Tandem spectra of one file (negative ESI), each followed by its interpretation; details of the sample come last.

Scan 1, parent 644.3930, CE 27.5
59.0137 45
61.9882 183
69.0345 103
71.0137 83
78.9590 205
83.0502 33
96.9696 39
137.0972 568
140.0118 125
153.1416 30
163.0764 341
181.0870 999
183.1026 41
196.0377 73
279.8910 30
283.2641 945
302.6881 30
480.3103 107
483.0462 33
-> Ranked ion formulas (unconfirmed): C33H59NO9P- 0.78. Under C33H59NO9P-: fragment formulas: 283.2641 C18H35O2-, 181.0870 C10H13O3-, 163.0764 C10H11O2-, 137.0972 C9H13O-. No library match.

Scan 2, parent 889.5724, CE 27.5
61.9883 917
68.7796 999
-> Best ion formula, uncertain: C47H84O13P-. The selected precursor is its M+2 isotope peak.

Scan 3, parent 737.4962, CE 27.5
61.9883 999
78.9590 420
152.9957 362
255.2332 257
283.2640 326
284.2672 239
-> Best ion formula, uncertain: C41H71NO8P-. Class: Glycerophospholipids. The selected precursor is its M+1 isotope peak.

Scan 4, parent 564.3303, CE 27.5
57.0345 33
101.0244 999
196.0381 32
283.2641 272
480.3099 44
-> Peaks explained: 480.3099 C23H47NO7P-, 283.2641 C18H35O2-, 101.0244 C4H5O3-. Tentatively the lipid PE 22:1;O (C27H52NO9P, [M-H]-).

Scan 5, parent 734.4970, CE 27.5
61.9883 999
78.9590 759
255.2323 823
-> Best ion formula, uncertain: C38H73NO10P-. Class: Glycerophospholipids.

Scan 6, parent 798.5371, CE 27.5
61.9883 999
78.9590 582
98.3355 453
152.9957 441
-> Composition C44H78O10P-; not identified further. The selected precursor is its M+1 isotope peak.

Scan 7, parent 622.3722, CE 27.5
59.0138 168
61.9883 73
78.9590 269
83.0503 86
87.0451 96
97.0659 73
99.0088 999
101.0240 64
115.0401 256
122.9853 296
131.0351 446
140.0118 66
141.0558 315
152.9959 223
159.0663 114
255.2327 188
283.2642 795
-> Tentatively the lipid PC 22:1;O2 (C30H58NO10P, [M-H]-).

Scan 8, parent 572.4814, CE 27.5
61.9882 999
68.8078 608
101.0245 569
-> Composition C34H67ClNO3-; not identified further. Class: Sphingolipids. Another ion of the same compound would help confirm this.

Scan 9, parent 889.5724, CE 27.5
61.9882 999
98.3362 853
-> Best ion formula, uncertain: C47H84O13P-. The selected precursor is its M+2 isotope peak.

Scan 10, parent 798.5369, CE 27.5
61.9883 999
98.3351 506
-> Composition C44H78O10P-; not identified further. The selected precursor is its M+1 isotope peak.

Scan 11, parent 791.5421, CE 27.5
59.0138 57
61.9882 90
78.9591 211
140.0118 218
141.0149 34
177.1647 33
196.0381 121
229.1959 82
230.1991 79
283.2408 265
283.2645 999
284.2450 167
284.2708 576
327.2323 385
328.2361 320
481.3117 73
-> Probably PE 40:6, C45H78NO8P, as [M-H]-. The selected precursor is its M+1 isotope peak.

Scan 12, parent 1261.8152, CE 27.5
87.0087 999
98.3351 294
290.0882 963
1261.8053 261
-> Tentatively GM3 d20:1/22:1, CCCCCCCCC=CCCCCCCCCCCCC(=O)NC(COC1OC(CO)C(OC2OC(CO)C(O)C(OC3(C(=O)O)CC(O)C(NC(C)=O)C(C(O)C(O)CO)O3)C2O)C(O)C1O)C(O)C=CCCCCCCCCCCCCCCC or a related isomer (C65H118N2O21, [M-H]-).
Structure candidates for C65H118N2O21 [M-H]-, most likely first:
  GM3 d18:1/24:1, CCCCCCCCC=CCCCCCCCCCCCCCC(=O)NC(COC1OC(CO)C(OC2OC(CO)C(O)C(OC3(C(=O)O)CC(O)C(NC(C)=O)C(C(O)C(O)CO)O3)C2O)C(O)C1O)C(O)C=CCCCCCCCCCCCCC, p=0.24
  GM3 d20:1/22:1, CCCCCCCCC=CCCCCCCCCCCCC(=O)NC(COC1OC(CO)C(OC2OC(CO)C(O)C(OC3(C(=O)O)CC(O)C(NC(C)=O)C(C(O)C(O)CO)O3)C2O)C(O)C1O)C(O)C=CCCCCCCCCCCCCCCC, p=0.11
  CCCCCCC=CCCCCCCCCCC(=O)NC(COC1OC(CO)C(OC2OC(CO)C(O)C(OC3(C(=O)O)CC(O)C(NC(C)=O)C(C(O)C(O)CO)O3)C2O)C(O)C1O)C(O)C=CCCCCCCCCCCCCCCCCCCC, p=0.05
  CCCCCCCCC=CCCCCCC(=O)NC(COC1OC(CO)C(OC2OC(CO)C(O)C(OC3(C(=O)O)CC(O)C(NC(C)=O)C(C(O)C(O)CO)O3)C2O)C(O)C1O)C(O)C=CCCCCCCCCCCCCCCCCCCCCC, p=0.03
  not listed, p=0.57

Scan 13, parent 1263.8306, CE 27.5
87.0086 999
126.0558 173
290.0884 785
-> Main product ions: 290.0884 C11H16NO8-, 126.0558 C6H8NO2-, 87.0086 C3H3O3-. C65H119N2O21-; most likely C65H120N2O21 as [M-H]-. No structure assigned.
Structure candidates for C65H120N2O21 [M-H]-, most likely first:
  GM3 d18:1/24:0, CCCCCCCCCCCCCC=CC(O)C(COC1OC(CO)C(OC2OC(CO)C(O)C(OC3(C(=O)O)CC(O)C(NC(C)=O)C(C(O)C(O)CO)O3)C2O)C(O)C1O)NC(=O)CCCCCCCCCCCCCCCCCCCCCCC, p=0.07
  GM3 d20:1/22:0, CCCCCCCCCCCCCCCC=CC(O)C(COC1OC(CO)C(OC2OC(CO)C(O)C(OC3(C(=O)O)CC(O)C(NC(C)=O)C(C(O)C(O)CO)O3)C2O)C(O)C1O)NC(=O)CCCCCCCCCCCCCCCCCCCCC, p=0.05
  not listed, p=0.88

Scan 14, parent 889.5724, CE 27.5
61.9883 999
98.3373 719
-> Best ion formula, uncertain: C47H84O13P-. The selected precursor is its M+2 isotope peak.

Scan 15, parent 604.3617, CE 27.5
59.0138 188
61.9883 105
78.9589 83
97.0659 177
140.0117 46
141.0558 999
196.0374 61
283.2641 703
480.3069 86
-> Assigned ions: 283.2641 C18H35O2-, 141.0558 C7H9O3-, 59.0138 C2H3O2-. Best ion formula, uncertain: C30H55NO9P-. Class: Glycerophospholipids.
